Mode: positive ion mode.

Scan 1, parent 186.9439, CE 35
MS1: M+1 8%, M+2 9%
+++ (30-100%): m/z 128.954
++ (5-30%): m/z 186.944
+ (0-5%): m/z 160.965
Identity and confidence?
Reads as inorganic or metal-containing ion. (p = 0.80). Observed at 23.1 min.

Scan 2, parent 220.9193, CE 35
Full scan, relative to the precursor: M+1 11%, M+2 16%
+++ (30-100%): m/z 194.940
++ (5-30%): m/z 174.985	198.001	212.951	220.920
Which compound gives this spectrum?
Reads as inorganic or metal-containing ion. (p = 0.80). Observed at 23.2 min.

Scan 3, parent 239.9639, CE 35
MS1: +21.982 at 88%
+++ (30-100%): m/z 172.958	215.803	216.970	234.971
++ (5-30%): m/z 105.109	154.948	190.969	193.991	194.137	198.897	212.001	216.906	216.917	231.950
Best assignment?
Reads as inorganic or metal-containing ion. (p = 0.80). Observed at 23.2 min.

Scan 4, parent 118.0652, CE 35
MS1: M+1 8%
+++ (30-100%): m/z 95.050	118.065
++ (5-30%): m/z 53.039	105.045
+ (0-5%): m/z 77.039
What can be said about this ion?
Tentative composition C8H8N+. Observed at 23.2 min.

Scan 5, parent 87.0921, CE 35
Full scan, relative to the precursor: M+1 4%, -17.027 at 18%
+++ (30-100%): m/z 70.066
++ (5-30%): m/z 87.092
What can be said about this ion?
Ion C4H11N2+, likely [M+H]+ of C4H10N2; structure open. (p = 0.87). Observed at 23.2 min.
Fragment ions: 87.092: precursor; 70.066: C4H8N+ loss of NH3

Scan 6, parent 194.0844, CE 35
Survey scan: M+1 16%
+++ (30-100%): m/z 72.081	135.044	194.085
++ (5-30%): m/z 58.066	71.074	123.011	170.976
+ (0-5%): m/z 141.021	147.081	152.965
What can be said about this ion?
Tentative composition C7H16NO3S+. (p = 0.77). Observed at 23.2 min.
Fragment ions: 194.085: precursor; 123.011: C3H7O3S+ loss of C4H9N; 72.081: C4H10N+; 58.066: C3H8N+

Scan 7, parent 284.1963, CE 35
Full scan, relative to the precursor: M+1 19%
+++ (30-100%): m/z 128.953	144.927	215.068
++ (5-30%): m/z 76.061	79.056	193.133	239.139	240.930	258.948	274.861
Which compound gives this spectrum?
Reads as inorganic or metal-containing ion. A better scan would help confirm this. (p = 0.78). Observed at 23.2 min.

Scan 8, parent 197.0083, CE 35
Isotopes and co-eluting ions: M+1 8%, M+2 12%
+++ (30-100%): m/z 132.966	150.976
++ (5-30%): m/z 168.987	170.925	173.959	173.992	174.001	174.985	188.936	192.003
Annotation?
Reads as inorganic or metal-containing ion. (p = 0.80). Observed at 23.3 min.

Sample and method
MS platform: Q Exactive
This injection: run type: blank; method: HILIC positive mode DDA
Title: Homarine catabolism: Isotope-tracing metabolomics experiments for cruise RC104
